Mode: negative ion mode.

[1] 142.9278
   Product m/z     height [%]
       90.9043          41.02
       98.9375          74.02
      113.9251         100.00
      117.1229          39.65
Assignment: Reads as inorganic or metal-containing ion. RT 36.3 min. CE 21.5.

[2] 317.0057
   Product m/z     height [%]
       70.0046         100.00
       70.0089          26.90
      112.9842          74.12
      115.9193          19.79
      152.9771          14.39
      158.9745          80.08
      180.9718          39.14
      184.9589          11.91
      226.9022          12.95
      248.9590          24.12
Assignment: Reads as inorganic or metal-containing ion. RT 36.3 min. CE 21.5.

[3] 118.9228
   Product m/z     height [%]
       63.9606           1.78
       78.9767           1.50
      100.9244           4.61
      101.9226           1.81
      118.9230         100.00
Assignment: Reads as inorganic or metal-containing ion. The spectrum may be mixed. RT 36.2 min. CE 21.5.

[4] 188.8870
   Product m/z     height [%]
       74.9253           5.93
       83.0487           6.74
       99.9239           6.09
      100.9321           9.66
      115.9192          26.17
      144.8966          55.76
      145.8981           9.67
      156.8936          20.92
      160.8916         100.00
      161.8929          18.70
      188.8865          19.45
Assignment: Reads as inorganic or metal-containing ion. RT 36.3 min. CE 21.5.

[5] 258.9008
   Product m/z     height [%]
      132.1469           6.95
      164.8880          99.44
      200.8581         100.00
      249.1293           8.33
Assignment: Reads as inorganic or metal-containing ion. RT 36.3 min. CE 21.5.

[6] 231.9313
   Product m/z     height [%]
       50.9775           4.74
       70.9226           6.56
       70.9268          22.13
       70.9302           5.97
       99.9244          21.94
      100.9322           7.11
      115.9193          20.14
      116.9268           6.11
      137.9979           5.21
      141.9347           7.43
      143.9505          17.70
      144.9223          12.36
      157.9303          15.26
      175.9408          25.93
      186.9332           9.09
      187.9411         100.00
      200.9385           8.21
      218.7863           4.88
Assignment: Reads as inorganic or metal-containing ion. RT 36.2 min. CE 21.5.

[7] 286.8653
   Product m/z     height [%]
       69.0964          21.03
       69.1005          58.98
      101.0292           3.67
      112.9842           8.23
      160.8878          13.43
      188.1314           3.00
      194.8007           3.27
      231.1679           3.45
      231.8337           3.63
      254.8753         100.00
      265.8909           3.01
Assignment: Reads as inorganic or metal-containing ion. RT 36.2 min. CE 21.5.

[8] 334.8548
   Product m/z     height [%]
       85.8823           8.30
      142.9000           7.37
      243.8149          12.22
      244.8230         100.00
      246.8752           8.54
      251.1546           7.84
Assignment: Reads as inorganic or metal-containing ion. RT 36.2 min. CE 21.5.

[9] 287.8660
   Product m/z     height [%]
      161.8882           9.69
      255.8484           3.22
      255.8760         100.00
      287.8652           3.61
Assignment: Reads as inorganic or metal-containing ion. A better scan would help confirm this. RT 36.3 min. CE 21.5.

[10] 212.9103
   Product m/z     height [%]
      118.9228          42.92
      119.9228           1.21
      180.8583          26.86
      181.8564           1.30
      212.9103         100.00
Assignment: Reads as inorganic or metal-containing ion. RT 36.3 min. CE 21.5.

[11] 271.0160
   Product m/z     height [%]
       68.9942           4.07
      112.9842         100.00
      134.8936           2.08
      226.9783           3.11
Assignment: Reads as inorganic or metal-containing ion. RT 36.3 min. CE 21.5.

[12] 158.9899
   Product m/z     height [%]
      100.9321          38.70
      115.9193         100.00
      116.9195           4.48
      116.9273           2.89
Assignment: Reads as inorganic or metal-containing ion. The spectrum may be mixed. RT 36.3 min. CE 21.5.

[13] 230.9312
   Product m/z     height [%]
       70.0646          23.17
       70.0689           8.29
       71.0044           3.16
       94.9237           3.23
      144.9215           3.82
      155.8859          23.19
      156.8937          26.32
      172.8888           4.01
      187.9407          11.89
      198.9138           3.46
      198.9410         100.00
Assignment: Reads as inorganic or metal-containing ion. RT 36.3 min. CE 21.5.

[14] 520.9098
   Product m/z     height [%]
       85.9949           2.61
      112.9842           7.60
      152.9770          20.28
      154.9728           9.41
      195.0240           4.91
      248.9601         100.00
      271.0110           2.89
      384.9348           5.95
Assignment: Reads as inorganic or metal-containing ion. RT 36.3 min. CE 21.5.

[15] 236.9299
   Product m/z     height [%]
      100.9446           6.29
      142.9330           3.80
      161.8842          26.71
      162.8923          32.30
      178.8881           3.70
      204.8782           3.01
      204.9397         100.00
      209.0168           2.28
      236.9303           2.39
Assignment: Reads as inorganic or metal-containing ion. RT 36.3 min. CE 21.5.

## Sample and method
Source: Solanum lycopersicum
Mass spectrometer: Thermo Q Exactive Plus Orbitrap
Treatment: control (no waterlogging)
Material: roots
Method: C30 reversed phase, negative mode
Strain: Moneymaker
Extract: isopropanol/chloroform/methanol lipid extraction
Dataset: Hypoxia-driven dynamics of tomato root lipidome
